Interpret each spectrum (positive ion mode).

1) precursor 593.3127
55.055:14[C4H7+] 67.055:16[C5H7+] 73.029:45[C3H5O2+] 79.055:33[C6H7+] 80.055:15 81.034:36[C5H5O+] 81.070:18[C6H9+] 83.049:30[C5H7O+] 87.044:26[C4H7O2+] 89.060:100[C4H9O2+] 91.054:23[C7H7+] 93.070:16[C7H9+] 95.049:20[C6H7O+] 95.086:14[C7H11+] 105.070:17[C8H9+] 131.086:17[C10H11+] 133.086:45 593.316:69[C26H50NaO13+ precursor]
Annotation: Tentative composition C26H50NaO13+. Another ion of the same compound would help confirm this. It comes off at 277 s.

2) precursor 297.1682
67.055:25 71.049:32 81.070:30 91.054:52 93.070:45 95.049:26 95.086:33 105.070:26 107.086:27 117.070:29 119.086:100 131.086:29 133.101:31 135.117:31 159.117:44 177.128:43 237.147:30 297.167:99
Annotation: Precursor loses C2H4O2 to 237.147. Low-mass fragments fit 159.117 C12H15+, 135.117 C10H15+, 131.086 C10H11+, 119.086 C9H11+, 117.070 C9H9+, 107.086 C8H11+, 105.070 C8H9+, 95.086 C7H11+, 95.049 C6H7O+, 93.070 C7H9+, 91.054 C7H7+, 81.070 C6H9+, 71.049 C4H7O+, 67.055 C5H7+. Commonly read as 91.054 (benzyl or tropylium), though other structures fit. No confident formula. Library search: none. It comes off at 282 s.

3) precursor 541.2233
55.055:17[C4H7+] 67.055:19[C5H7+] 73.029:36[C3H5O2+] 79.055:36[C6H7+] 81.034:41[C5H5O+] 81.070:22[C6H9+] 83.049:36[C5H7O+] 87.044:33[C4H7O2+] 89.060:100[C4H9O2+] 91.054:21[C7H7+] 93.070:22[C7H9+] 95.049:21[C6H7O+] 105.070:21[C8H9+] 107.086:16[C8H11+] 131.086:19[C10H11+] 133.086:50 227.165:21[C13H23O3+] 541.225:19[C24H38NaO12+ precursor]
Annotation: Tentative composition C24H38NaO12+. Another ion of the same compound would help confirm this. It comes off at 283 s.

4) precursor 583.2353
79.054:25[C6H7+] 81.034:20[C5H5O+] 83.049:18[C5H7O+] 89.060:36[C4H9O2+] 91.054:17[C7H7+] 95.049:60[C6H7O+] 105.070:19[C8H9+] 117.070:34[C9H9+] 131.086:25[C10H11+] 133.086:19 143.086:100[C11H11+] 159.117:19[C12H15+] 183.117:19[C14H15+] 201.128:41[C14H17O+] 403.174:25[C20H28NaO7+ (loss of C6H12O6)] 463.194:36[C22H32NaO9+ (loss of C4H8O4)] 523.216:46[C24H36NaO11+ (loss of C2H4O2)] 583.236:62[C26H40NaO13+ precursor]
Annotation: Tentative composition C26H40NaO13+. It comes off at 286 s.

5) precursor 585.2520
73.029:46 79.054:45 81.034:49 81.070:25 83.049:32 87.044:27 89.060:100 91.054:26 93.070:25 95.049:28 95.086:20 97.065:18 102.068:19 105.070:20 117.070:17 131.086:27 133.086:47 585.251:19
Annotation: Low-mass fragments fit 131.086 C10H11+, 117.070 C9H9+, 105.070 C8H9+, 97.065 C6H9O+, 95.086 C7H11+, 95.049 C6H7O+, 93.070 C7H9+, 91.054 C7H7+, 89.060 C4H9O2+, 87.044 C4H7O2+, 83.049 C5H7O+, 81.070 C6H9+, 81.034 C5H5O+, 79.054 C6H7+, 73.029 C3H5O2+. Commonly read as 91.054 (benzyl or tropylium), 89.060 (polyethylene glycol unit), though other structures fit. Candidate ion formulas, none certain: C28H41O13+ (score 0.27, explains 100%). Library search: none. It comes off at 280 s.

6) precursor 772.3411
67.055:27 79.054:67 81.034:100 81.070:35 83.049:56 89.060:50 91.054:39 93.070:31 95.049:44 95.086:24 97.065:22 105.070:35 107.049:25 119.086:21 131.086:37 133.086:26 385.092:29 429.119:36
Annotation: Low-mass fragments fit 131.086 C10H11+, 119.086 C9H11+, 107.049 C7H7O+, 105.070 C8H9+, 97.065 C6H9O+, 95.086 C7H11+, 95.049 C6H7O+, 93.070 C7H9+, 91.054 C7H7+, 89.060 C4H9O2+, 83.049 C5H7O+, 81.070 C6H9+, 81.034 C5H5O+, 79.054 C6H7+, 67.055 C5H7+. Commonly read as 91.054 (benzyl or tropylium), 89.060 (polyethylene glycol unit), though other structures fit. No confident formula. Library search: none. It comes off at 281 s.

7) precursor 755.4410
67.055:25[C5H7+] 79.054:60[C6H7+] 81.034:100[C5H5O+] 81.070:30[C6H9+] 83.049:61[C5H7O+] 89.060:25[C4H9O2+] 91.054:38[C7H7+] 93.070:34[C7H9+] 95.049:46[C6H7O+] 95.086:24[C7H11+] 97.065:22[C6H9O+] 105.070:36[C8H9+] 107.049:23[C7H7O+] 117.070:23[C9H9+] 119.086:18[C9H11+] 123.081:17[C8H11O+] 131.086:36[C10H11+] 755.441:19[C34H68NaO16+ precursor]
Annotation: Likely formula C34H68O16 ([M+Na]+, ion C34H68NaO16+). Another ion of the same compound would help confirm this. It comes off at 280 s.

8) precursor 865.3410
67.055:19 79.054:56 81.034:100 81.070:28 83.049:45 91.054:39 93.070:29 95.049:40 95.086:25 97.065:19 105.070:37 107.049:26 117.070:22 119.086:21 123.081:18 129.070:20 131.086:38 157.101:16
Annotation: Low-mass fragments fit 157.101 C12H13+, 131.086 C10H11+, 129.070 C10H9+, 123.081 C8H11O+, 119.086 C9H11+, 117.070 C9H9+, 107.049 C7H7O+, 105.070 C8H9+, 97.065 C6H9O+, 95.086 C7H11+, 95.049 C6H7O+, 93.070 C7H9+, 91.054 C7H7+, 83.049 C5H7O+, 81.070 C6H9+, 81.034 C5H5O+, 79.054 C6H7+, 67.055 C5H7+. Commonly read as 91.054 (benzyl or tropylium), though other structures fit. No confident formula. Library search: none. It comes off at 284 s.

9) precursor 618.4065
89.060:22[C4H9O2+ (piece *CCOCCO)] 133.086:12 143.107:100[C8H15O2+ (piece *CCOC(=O)CCCCC)] 144.110:4
Annotation: [M+NH4]+ of C28H56O13, probably CCCCCC(=O)OCCOCCOCCOCCOCCOCCOCCOCCOCCOCCOCCO. It comes off at 276 s.
Candidates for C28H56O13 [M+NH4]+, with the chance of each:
  CCCCCC(=O)OCCOCCOCCOCCOCCOCCOCCOCCOCCOCCOCCO: 0.72
  CCC(C)(C)C(=O)OCCOCCOCCOCCOCCOCCOCCOCCOCCOCCOCCO: 0.03
  something else: 0.25

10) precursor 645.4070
71.086:5[C5H11+] 73.029:16[C3H5O2+] 79.055:12[C6H7+] 80.055:6 81.034:17[C5H5O+] 81.070:7[C6H9+] 83.049:11[C5H7O+] 87.044:11[C4H7O2+] 89.060:46[C4H9O2+] 91.054:6[C7H7+] 93.070:6[C7H9+] 95.049:7[C6H7O+] 102.068:5 105.070:6[C8H9+] 131.086:7[C10H11+] 133.086:21 143.107:100[C8H15O2+] 177.113:5
Annotation: Tentative composition C30H61O14+. It comes off at 278 s.
Candidates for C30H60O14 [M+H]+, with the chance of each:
  CCCCCC(=O)OCCOCCOCCOCCOCCOCCOCCOCCOCCOCCOCCOCCO: 0.43
  something else: 0.57

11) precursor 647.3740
55.055:26[C4H7+] 67.055:26[C5H7+] 73.029:34[C3H5O2+] 79.054:69[C6H7+] 81.034:100[C5H5O+] 81.070:38[C6H9+] 83.049:71[C5H7O+] 87.044:26[C4H7O2+] 89.060:79[C4H9O2+] 91.054:45[C7H7+] 93.070:37[C7H9+] 95.049:45[C6H7O+] 95.086:27[C7H11+] 97.065:30[C6H9O+] 105.070:47[C8H9+] 131.086:41[C10H11+] 133.086:41 143.107:30[C8H15O2+]
Annotation: Tentative composition C31H55N2O12+. It comes off at 283 s.

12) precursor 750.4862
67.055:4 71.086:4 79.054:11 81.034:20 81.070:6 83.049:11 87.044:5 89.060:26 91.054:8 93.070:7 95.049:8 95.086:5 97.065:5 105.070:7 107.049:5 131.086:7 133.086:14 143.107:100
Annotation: Low-mass fragments fit 143.107 C8H15O2+, 131.086 C10H11+, 105.070 C8H9+, 95.049 C6H7O+, 93.070 C7H9+, 91.054 C7H7+, 89.060 C4H9O2+, 87.044 C4H7O2+, 83.049 C5H7O+, 81.070 C6H9+, 81.034 C5H5O+, 79.054 C6H7+. Commonly read as 89.060 (polyethylene glycol unit), though other structures fit. Candidate ion formulas, none certain: C34H72NO16+ (score 0.08, explains 100%). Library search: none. It comes off at 280 s.

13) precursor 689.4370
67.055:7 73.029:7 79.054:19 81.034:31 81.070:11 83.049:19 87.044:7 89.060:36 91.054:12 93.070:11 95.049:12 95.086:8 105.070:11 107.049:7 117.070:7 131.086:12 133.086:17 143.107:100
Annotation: Low-mass fragments fit 143.107 C8H15O2+, 131.086 C10H11+, 117.070 C9H9+, 107.049 C7H7O+, 105.070 C8H9+, 95.086 C7H11+, 95.049 C6H7O+, 93.070 C7H9+, 91.054 C7H7+, 89.060 C4H9O2+, 87.044 C4H7O2+, 83.049 C5H7O+, 81.070 C6H9+, 81.034 C5H5O+, 79.054 C6H7+, 73.029 C3H5O2+, 67.055 C5H7+. Commonly read as 89.060 (polyethylene glycol unit), though other structures fit. Candidate ion formulas, none certain: C38H61N2O9+ (score 0.32, explains 100%). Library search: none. It comes off at 279 s.

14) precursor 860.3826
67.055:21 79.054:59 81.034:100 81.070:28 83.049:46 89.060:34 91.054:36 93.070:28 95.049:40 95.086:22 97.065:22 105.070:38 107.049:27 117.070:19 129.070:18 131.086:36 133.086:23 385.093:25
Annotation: Low-mass fragments fit 131.086 C10H11+, 129.070 C10H9+, 117.070 C9H9+, 107.049 C7H7O+, 105.070 C8H9+, 97.065 C6H9O+, 95.086 C7H11+, 95.049 C6H7O+, 93.070 C7H9+, 91.054 C7H7+, 89.060 C4H9O2+, 83.049 C5H7O+, 81.070 C6H9+, 81.034 C5H5O+, 79.054 C6H7+, 67.055 C5H7+. Commonly read as 91.054 (benzyl or tropylium), 89.060 (polyethylene glycol unit), though other structures fit. No confident formula. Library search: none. It comes off at 285 s.

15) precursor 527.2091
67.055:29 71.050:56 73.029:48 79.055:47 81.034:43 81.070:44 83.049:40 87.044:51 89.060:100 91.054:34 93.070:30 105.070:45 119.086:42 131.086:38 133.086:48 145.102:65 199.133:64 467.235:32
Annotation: Low-mass fragments fit 145.102 C11H13+, 131.086 C10H11+, 119.086 C9H11+, 105.070 C8H9+, 93.070 C7H9+, 91.054 C7H7+, 89.060 C4H9O2+, 87.044 C4H7O2+, 83.049 C5H7O+, 81.070 C6H9+, 81.034 C5H5O+, 79.055 C6H7+, 73.029 C3H5O2+, 71.050 C4H7O+, 67.055 C5H7+. Commonly read as 91.054 (benzyl or tropylium), 89.060 (polyethylene glycol unit), though other structures fit. Candidate ion formulas, none certain: C20H35N2O14+ (score 0.47, explains 96%); C23H36NaO12+ (score 0.13, explains 96%); C29H35O7S+ (score 0.08, explains 96%). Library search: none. It comes off at 283 s.

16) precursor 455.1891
73.029:23[C3H5O2+] 89.060:42[C4H9O2+] 93.070:13[C7H9+] 95.086:13[C7H11+] 105.070:12[C8H9+] 119.086:12[C9H11+] 128.083:27 131.086:10[C10H11+] 133.086:20 133.101:39 147.117:12[C11H15+] 175.112:19[C12H15O+] 193.123:17[C12H17O2+] 215.105:24[C12H16NaO2+] 275.126:33[C14H20NaO4+ (loss of C6H12O6)] 335.147:47[C16H24NaO6+ (loss of C4H8O4)] 395.168:48[C18H28NaO8+ (loss of C2H4O2)] 455.189:100[C20H32NaO10+ precursor]
Annotation: Likely formula C20H32O10 ([M+Na]+, ion C20H32NaO10+). It comes off at 274 s.
Candidates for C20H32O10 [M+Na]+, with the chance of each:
  5,6,7,8-tetraacetyloxydodecanoic acid, CCCCC(OC(C)=O)C(OC(C)=O)C(OC(C)=O)C(CCCC(=O)O)OC(C)=O: 0.20
  something else: 0.80

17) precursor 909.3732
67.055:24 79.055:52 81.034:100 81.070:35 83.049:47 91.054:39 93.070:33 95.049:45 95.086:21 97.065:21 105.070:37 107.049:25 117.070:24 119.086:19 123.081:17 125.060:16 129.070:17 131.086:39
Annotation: Low-mass fragments fit 131.086 C10H11+, 129.070 C10H9+, 125.060 C7H9O2+, 123.081 C8H11O+, 119.086 C9H11+, 117.070 C9H9+, 107.049 C7H7O+, 105.070 C8H9+, 97.065 C6H9O+, 95.086 C7H11+, 95.049 C6H7O+, 93.070 C7H9+, 91.054 C7H7+, 83.049 C5H7O+, 81.070 C6H9+, 81.034 C5H5O+, 79.055 C6H7+, 67.055 C5H7+. Commonly read as 91.054 (benzyl or tropylium), though other structures fit. No confident formula. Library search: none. It comes off at 278 s.

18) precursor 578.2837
79.054:17[C6H7+] 81.034:14[C5H5O+] 81.070:18[C6H9+] 83.049:13[C5H7O+] 89.060:22[C4H9O2+] 91.054:14[C7H7+] 95.049:78[C6H7O+] 117.070:23[C9H9+] 131.086:21[C10H11+] 143.086:100[C11H11+] 147.081:14[C10H11O+] 155.086:12[C12H11+] 157.101:12[C12H13+] 159.117:30[C12H15+] 183.117:24[C14H15+] 191.083:22 201.128:88[C14H17O+] 261.149:20[C16H21O3+]
Annotation: Likely formula C26H40O13 ([M+NH4]+, ion C26H44NO13+). It comes off at 285 s.

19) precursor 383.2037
73.029:10[C3H5O2+] 80.055:6 81.070:6[C6H9+] 87.044:6[C4H7O2+] 89.060:21[C4H9O2+] 93.070:6[C7H9+] 95.086:7[C7H11+] 107.085:8[C8H11+] 119.086:4[C9H11+] 121.101:8[C9H13+] 133.086:8 263.126:7[C13H20NaO4+ (loss of C5H12O3)] 263.163:16[C14H24NaO3+ (loss of C4H8O4)] 279.157:8[C14H24NaO4+ (loss of C4H8O3)] 323.146:18[C15H24NaO6+ (loss of C3H8O)] 323.183:53[C16H28NaO5+ (loss of C2H4O2)] 324.185:4 383.205:100[C18H32NaO7+ precursor]
Annotation: Tentative composition C18H32NaO7+. It comes off at 280 s.

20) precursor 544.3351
58.042:4 73.029:19[C3H5O2+] 73.065:3 79.055:5[C6H7+] 80.055:8 81.034:7[C5H5O+] 83.049:5[C5H7O+] 87.044:12[C4H7O2+] 89.060:33[C4H9O2+] 95.049:4 102.068:6 103.039:13[C4H7O3+] 124.081:4 133.086:19 143.107:100[C8H15O2+] 144.110:4 177.113:5 447.344:3
Annotation: Tentatively CCCCCC(=O)OCCOCCOCCOCCOCCOCCOCCOCCOCC(=O)O or a related isomer (C24H46O12, [M+NH4]+). Likely class: Carboxylic acids and derivatives. It comes off at 276 s.
Candidates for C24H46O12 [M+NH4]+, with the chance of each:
  CCCCCC(=O)OCCOCCOCCOCCOCCOCCOCCOCCOCC(=O)O: 0.36
  something else: 0.64

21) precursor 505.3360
67.055:5[C5H7+] 73.029:16[C3H5O2+] 79.055:8[C6H7+] 80.054:5 81.034:7[C5H5O+] 83.049:6[C5H7O+] 87.044:12[C4H7O2+] 89.060:44[C4H9O2+] 91.054:5[C7H7+] 93.070:5[C7H9+] 95.049:5[C6H7O+] 95.086:4[C7H11+] 102.068:6 105.070:5[C8H9+] 131.086:5[C10H11+] 133.086:17 177.113:4 505.335:100[C24H50NaO9+ precursor]
Annotation: Tentative composition C24H50NaO9+. Another ion of the same compound would help confirm this. It comes off at 275 s.

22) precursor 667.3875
67.055:9[C5H7+] 73.029:9[C3H5O2+] 79.055:21[C6H7+] 81.034:32[C5H5O+] 81.070:10[C6H9+] 83.049:20[C5H7O+] 87.044:9[C4H7O2+] 89.060:23[C4H9O2+] 91.054:12[C7H7+] 93.070:11[C7H9+] 95.049:15[C6H7O+] 95.086:8[C7H11+] 97.065:8[C6H9O+] 105.070:12[C8H9+] 117.070:8[C9H9+] 131.086:13[C10H11+] 133.086:11 667.389:100[C30H60NaO14+ precursor]
Annotation: [M+Na]+ of C30H60O14; best candidate, uncertain: CCCCCC(=O)OCCOCCOCCOCCOCCOCCOCCOCCOCCOCCOCCOCCO. Another ion of the same compound would help confirm this. It comes off at 277 s.

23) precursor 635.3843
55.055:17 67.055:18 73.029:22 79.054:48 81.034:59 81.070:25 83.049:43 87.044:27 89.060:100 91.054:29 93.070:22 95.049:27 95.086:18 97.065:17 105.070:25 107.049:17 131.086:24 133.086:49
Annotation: Low-mass fragments fit 131.086 C10H11+, 107.049 C7H7O+, 105.070 C8H9+, 97.065 C6H9O+, 95.086 C7H11+, 95.049 C6H7O+, 93.070 C7H9+, 91.054 C7H7+, 89.060 C4H9O2+, 87.044 C4H7O2+, 83.049 C5H7O+, 81.070 C6H9+, 81.034 C5H5O+, 79.054 C6H7+, 73.029 C3H5O2+, 67.055 C5H7+, 55.055 C4H7+. Commonly read as 91.054 (benzyl or tropylium), 89.060 (polyethylene glycol unit), though other structures fit. Candidate ion formulas, none certain: C28H59O15+ (score 0.27, explains 100%). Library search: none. It comes off at 282 s.

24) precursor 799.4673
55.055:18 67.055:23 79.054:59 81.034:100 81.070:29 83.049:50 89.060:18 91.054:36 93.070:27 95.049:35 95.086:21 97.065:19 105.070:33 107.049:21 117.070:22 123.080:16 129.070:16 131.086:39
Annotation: Low-mass fragments fit 131.086 C10H11+, 129.070 C10H9+, 123.080 C8H11O+, 117.070 C9H9+, 107.049 C7H7O+, 105.070 C8H9+, 97.065 C6H9O+, 95.086 C7H11+, 95.049 C6H7O+, 93.070 C7H9+, 91.054 C7H7+, 89.060 C4H9O2+, 83.049 C5H7O+, 81.070 C6H9+, 81.034 C5H5O+, 79.054 C6H7+, 67.055 C5H7+, 55.055 C4H7+. Commonly read as 91.054 (benzyl or tropylium), 89.060 (polyethylene glycol unit), though other structures fit. No confident formula. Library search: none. It comes off at 281 s.

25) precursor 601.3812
71.086:4[C5H11+] 73.029:14[C3H5O2+] 79.055:4 80.055:5 81.034:6[C5H5O+] 83.049:4[C5H7O+] 87.044:8[C4H7O2+] 89.060:37[C4H9O2+] 102.068:5 133.086:19 143.107:100[C8H15O2+] 144.110:3 177.112:5
Annotation: Tentative composition C28H57O13+. It comes off at 276 s.

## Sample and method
Instrument: Q Exactive
Method: C18 RP-UHPLC Q Exactive positive
Run type: blank
Study: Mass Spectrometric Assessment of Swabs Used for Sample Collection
Keywords: Swab, metabolomics, GNPS, feces
